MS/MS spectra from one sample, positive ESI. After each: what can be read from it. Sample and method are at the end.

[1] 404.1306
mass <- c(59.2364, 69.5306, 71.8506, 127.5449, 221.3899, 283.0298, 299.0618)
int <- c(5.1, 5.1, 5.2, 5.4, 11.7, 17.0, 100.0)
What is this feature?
Reads as siloxane background ion. Confidence 0.95. Observed at 904 s.

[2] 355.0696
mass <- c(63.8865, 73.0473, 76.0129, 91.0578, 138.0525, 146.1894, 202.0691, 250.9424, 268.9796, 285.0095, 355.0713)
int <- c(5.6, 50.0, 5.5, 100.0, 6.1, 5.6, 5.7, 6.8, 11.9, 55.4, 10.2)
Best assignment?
Reads as siloxane background ion. Confidence 0.95. Observed at 905 s.

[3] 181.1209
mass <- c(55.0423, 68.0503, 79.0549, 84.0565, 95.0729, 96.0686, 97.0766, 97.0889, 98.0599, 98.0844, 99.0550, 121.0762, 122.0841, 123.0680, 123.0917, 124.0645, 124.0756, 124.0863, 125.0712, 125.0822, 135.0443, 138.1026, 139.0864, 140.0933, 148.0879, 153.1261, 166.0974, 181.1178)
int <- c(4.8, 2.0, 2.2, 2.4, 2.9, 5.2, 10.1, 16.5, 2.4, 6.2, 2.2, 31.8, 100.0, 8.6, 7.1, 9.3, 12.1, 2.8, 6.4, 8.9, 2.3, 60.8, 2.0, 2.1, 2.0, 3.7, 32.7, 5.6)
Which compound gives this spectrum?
Fragments with one fitting formula: 166.0974 C8H12N3O+, 138.1026 C7H12N3+, 125.0822 C5H9N4+, 125.0712 C6H9N2O+, 123.0917 C7H11N2+, 121.0762 C7H9N2+. Observed at 909 s.

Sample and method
Instrument: Q Exactive HF
Preparation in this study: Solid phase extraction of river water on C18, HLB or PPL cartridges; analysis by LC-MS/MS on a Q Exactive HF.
This injection: run type: pooled QC
Data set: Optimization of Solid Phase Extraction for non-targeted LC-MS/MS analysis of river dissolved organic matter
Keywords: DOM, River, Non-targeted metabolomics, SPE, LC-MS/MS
